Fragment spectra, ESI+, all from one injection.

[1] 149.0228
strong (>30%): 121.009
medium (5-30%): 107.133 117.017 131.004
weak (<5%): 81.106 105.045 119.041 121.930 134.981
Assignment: Best ion formula, uncertain: C8H5O3+. This scan alone may not settle the call. Some main peaks are unassigned, so the spectrum may be mixed. tR 1.1 min.

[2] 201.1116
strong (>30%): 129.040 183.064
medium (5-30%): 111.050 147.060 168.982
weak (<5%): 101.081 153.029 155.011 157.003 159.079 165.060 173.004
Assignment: Best ion formula, uncertain: C10H17O4+. This scan alone may not settle the call. Some main peaks are unassigned, so the spectrum may be mixed. tR 1.1 min.

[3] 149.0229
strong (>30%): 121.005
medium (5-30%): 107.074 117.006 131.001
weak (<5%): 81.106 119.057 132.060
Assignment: Best ion formula, uncertain: C8H5O3+. This scan alone may not settle the call. Some main peaks are unassigned, so the spectrum may be mixed. tR 1.1 min.

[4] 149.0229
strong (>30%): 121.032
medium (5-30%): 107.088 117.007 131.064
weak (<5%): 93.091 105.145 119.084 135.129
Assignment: Best ion formula, uncertain: C8H5O3+. This scan alone may not settle the call. tR 1.2 min.

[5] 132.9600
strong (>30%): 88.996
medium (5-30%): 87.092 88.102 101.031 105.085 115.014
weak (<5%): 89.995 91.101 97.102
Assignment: Likely inorganic or metal-containing ion. This scan alone may not settle the call. Estimated probability 0.78. tR 1.2 min.

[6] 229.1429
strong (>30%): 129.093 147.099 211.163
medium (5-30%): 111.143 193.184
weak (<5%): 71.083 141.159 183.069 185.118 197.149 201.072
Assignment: Best ion formula, uncertain: C12H21O4+. This scan alone may not settle the call. Some main peaks are unassigned, so the spectrum may be mixed. tR 1.2 min.

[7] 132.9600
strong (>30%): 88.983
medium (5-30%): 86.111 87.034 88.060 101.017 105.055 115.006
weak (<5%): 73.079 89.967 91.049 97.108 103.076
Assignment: Likely inorganic or metal-containing ion. Estimated probability 0.80. tR 1.1 min.

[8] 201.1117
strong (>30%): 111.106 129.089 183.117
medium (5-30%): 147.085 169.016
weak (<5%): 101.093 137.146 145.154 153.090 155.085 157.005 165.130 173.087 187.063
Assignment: Best ion formula, uncertain: C10H17O4+. This scan alone may not settle the call. Some main peaks are unassigned, so the spectrum may be mixed. tR 1.2 min.

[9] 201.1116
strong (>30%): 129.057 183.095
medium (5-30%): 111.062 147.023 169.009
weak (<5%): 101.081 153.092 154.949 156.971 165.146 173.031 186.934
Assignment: Best ion formula, uncertain: C10H17O4+. This scan alone may not settle the call. Some main peaks are unassigned, so the spectrum may be mixed. tR 1.1 min.

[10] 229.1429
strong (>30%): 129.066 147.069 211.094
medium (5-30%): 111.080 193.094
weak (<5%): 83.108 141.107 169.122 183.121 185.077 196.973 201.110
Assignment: Best ion formula, uncertain: C12H21O4+. This scan alone may not settle the call. Some main peaks are unassigned, so the spectrum may be mixed. tR 1.2 min.

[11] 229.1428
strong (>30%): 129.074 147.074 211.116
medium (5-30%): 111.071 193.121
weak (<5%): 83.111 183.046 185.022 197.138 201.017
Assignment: Best ion formula, uncertain: C12H21O4+. This scan alone may not settle the call. Some main peaks are unassigned, so the spectrum may be mixed. tR 1.2 min.

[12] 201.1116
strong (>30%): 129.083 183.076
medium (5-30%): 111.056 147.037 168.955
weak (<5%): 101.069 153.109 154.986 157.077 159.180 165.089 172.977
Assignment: Best ion formula, uncertain: C10H17O4+. This scan alone may not settle the call. Some main peaks are unassigned, so the spectrum may be mixed. tR 1.2 min.

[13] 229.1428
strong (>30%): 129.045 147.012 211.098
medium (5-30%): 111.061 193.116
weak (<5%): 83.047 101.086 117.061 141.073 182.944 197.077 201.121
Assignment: Ion formula C12H21O4+; adduct and structure open. This scan alone may not settle the call. Some main peaks are unassigned, so the spectrum may be mixed. tR 1.1 min.

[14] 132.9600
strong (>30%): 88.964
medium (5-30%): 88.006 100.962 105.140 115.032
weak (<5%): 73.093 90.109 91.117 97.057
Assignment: Likely inorganic or metal-containing ion. This scan alone may not settle the call. Estimated probability 0.78. tR 1.2 min.

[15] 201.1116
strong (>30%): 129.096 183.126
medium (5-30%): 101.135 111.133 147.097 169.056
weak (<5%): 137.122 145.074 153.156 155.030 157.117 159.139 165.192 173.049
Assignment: Best ion formula, uncertain: C10H17O4+. This scan alone may not settle the call. Some main peaks are unassigned, so the spectrum may be mixed. tR 1.1 min.

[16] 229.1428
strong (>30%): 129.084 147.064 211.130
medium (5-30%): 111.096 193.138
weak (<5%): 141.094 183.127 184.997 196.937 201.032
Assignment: Best ion formula, uncertain: C12H21O4+. This scan alone may not settle the call. tR 1.1 min.

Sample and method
Mass spectrometer: LTQ Orbitrap Velos (Thermo Scientific)
Study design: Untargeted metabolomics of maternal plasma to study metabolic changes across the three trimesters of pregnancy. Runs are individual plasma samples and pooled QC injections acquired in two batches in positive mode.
Sample: run type: pooled QC
Data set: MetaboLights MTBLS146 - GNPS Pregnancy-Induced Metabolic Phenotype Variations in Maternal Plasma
